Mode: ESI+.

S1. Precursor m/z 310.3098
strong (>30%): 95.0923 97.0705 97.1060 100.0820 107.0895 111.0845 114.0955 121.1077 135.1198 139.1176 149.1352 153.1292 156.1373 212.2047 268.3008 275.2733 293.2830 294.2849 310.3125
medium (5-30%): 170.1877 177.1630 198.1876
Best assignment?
Ion formula C20H40NO+; adduct and structure open. Some main peaks are unassigned, so the spectrum may be mixed. Elutes at 473 s.

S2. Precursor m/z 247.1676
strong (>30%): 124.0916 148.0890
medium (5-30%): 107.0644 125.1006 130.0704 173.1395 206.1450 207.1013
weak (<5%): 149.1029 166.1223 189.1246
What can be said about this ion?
Ion formula probably C12H19N6+. A better scan would help confirm this. Some main peaks are unassigned, so the spectrum may be mixed. Elutes at 475 s.

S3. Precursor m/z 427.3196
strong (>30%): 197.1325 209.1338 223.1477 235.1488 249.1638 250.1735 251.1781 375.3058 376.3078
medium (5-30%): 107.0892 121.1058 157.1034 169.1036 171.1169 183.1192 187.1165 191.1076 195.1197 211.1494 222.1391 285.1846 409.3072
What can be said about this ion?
Ion formula C28H43O3+; adduct and structure open. A better scan would help confirm this. Elutes at 477 s.

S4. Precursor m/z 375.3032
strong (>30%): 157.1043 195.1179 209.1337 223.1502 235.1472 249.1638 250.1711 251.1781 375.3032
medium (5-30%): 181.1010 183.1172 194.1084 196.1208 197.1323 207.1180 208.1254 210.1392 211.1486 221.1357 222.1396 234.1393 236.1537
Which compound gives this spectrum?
Ranked ion formulas (unconfirmed): C20H43N2O2S+, score 0.09. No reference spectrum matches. Elutes at 478 s.

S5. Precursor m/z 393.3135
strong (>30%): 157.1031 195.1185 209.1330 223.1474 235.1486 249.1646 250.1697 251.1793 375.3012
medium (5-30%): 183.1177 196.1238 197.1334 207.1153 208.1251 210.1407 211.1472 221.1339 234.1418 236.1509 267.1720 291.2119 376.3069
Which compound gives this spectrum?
Ion formula probably C28H41O+. Elutes at 479 s.
Peak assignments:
291.2119 C22H27+
251.1793 C19H23+
249.1646 C19H21+
235.1486 C18H19+
234.1418 C18H18+•
221.1339 C17H17+
210.1407 C16H18+•
209.1330 C16H17+
208.1251 C16H16+•
197.1334 C15H17+
195.1185 C15H15+
183.1177 C14H15+

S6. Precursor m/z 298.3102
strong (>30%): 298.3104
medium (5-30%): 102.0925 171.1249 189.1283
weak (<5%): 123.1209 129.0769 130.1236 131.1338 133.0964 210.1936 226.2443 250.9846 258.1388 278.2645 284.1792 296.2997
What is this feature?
Ion C19H40NO+, likely [M+H]+ of C19H39NO; structure open. Elutes at 481 s.

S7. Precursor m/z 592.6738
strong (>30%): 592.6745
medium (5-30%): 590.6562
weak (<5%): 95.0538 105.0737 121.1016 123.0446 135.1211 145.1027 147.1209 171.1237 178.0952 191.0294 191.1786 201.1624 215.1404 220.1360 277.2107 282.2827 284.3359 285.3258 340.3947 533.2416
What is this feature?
Ion formula C41H86N+; adduct and structure open. A better scan would help confirm this. Elutes at 483 s.

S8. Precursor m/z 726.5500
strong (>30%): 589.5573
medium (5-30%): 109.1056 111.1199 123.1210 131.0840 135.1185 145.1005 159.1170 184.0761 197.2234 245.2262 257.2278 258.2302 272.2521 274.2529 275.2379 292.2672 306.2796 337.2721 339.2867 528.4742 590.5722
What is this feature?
Likely the lipid HexCer 35:3;O3 (C41H75NO9, [M+H]+). Elutes at 484 s.
Peak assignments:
589.5573 C39H73O3+
306.2796 C20H36NO+
275.2379 C19H31O+
274.2529 C19H32N+
257.2278 C19H29+
245.2262 C18H29+
184.0761 C12H10NO+
159.1170 C12H15+
135.1185 C10H15+

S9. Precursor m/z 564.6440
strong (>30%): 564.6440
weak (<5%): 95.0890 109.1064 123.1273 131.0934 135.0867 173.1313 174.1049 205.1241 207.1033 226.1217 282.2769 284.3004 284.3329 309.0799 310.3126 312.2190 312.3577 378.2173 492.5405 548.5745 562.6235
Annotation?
Ion formula probably C39H82N+. Elutes at 486 s.

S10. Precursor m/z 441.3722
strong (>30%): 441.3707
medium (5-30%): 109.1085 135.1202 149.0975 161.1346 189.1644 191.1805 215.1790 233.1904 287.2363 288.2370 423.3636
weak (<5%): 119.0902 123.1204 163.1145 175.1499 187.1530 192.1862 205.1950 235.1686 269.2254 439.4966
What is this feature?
Neutral losses: H2O to 423.3636. Fragments with one fitting formula: 149.0975 C10H13O+. No confident formula. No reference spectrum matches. Elutes at 490 s.

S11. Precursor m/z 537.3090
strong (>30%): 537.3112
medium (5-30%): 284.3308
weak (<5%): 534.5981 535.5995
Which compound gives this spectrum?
Ion formula probably C31H47NaO4P+. Another ion of the same compound would help confirm this. Elutes at 495 s.

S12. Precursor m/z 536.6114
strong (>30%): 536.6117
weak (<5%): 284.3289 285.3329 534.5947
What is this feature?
Ion formula C37H78N+; adduct and structure open. A better scan would help confirm this. Elutes at 496 s.

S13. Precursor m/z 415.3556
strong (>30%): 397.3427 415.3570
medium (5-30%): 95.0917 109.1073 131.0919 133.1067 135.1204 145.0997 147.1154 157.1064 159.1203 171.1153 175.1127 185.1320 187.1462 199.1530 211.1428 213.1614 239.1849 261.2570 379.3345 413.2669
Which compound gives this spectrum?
Ion formula C28H47O2+; adduct and structure open. A better scan would help confirm this. Elutes at 503 s.

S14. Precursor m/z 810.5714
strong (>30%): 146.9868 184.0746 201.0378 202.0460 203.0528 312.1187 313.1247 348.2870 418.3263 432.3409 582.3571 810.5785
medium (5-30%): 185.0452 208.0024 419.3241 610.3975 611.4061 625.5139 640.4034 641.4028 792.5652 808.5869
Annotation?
Neutral losses: H2O to 792.5652. No confident formula. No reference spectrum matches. Elutes at 503 s.

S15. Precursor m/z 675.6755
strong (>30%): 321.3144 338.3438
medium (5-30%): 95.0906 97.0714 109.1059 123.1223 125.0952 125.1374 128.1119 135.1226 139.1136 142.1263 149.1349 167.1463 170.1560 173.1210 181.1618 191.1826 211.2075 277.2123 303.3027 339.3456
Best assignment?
Ion formula probably C44H87N2O2+. Another ion of the same compound would help confirm this. Elutes at 506 s.

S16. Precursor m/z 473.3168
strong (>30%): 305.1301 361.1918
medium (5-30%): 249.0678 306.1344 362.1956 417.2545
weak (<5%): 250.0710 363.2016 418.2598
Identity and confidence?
Ranked ion formulas (unconfirmed): C31H41N2O2+, score 0.10. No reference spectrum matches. Elutes at 506 s.

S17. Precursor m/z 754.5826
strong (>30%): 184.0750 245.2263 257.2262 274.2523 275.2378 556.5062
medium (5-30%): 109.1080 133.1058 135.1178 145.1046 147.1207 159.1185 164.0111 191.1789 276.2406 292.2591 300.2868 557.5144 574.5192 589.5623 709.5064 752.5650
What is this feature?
Fragments with one fitting formula: 159.1185 C12H15+, 135.1178 C10H15+. No confident formula. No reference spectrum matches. Elutes at 509 s.

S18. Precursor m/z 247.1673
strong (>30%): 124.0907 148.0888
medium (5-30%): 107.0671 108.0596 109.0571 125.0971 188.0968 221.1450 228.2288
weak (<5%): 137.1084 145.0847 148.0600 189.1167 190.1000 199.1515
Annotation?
Ion formula probably C12H19N6+. A better scan would help confirm this. Some main peaks are unassigned, so the spectrum may be mixed. Elutes at 510 s.

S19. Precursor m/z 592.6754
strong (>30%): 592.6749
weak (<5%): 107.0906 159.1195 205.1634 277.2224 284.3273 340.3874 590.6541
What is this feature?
Ion formula C41H86N+; adduct and structure open. A better scan would help confirm this. Elutes at 511 s.

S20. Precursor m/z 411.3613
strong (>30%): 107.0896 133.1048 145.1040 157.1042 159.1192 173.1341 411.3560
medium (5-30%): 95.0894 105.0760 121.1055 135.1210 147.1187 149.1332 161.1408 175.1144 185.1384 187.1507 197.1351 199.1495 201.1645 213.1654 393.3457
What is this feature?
Ion formula C29H47O+; adduct and structure open. A better scan would help confirm this. Some main peaks are unassigned, so the spectrum may be mixed. Elutes at 514 s.

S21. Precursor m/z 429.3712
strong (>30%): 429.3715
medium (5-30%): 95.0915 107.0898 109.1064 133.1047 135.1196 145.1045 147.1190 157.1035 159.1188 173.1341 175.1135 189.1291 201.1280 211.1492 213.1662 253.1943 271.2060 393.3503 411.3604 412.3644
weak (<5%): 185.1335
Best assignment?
Fragments with one fitting formula: 173.1341 C13H17+. No confident formula. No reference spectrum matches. Elutes at 515 s.

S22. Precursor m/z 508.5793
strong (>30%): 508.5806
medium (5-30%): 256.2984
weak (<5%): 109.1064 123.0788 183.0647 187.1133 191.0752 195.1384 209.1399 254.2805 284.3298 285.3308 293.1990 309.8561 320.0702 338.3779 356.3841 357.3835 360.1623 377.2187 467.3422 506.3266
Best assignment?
Ion formula probably C35H74N+. Elutes at 517 s.

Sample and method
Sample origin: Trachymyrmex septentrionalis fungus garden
Instrument: maXis
Extract: dichloromethane:methanol 2:1
Time: day 0
Material: fungus garden
Treatment: Trichoderma sp. JKS1884
Data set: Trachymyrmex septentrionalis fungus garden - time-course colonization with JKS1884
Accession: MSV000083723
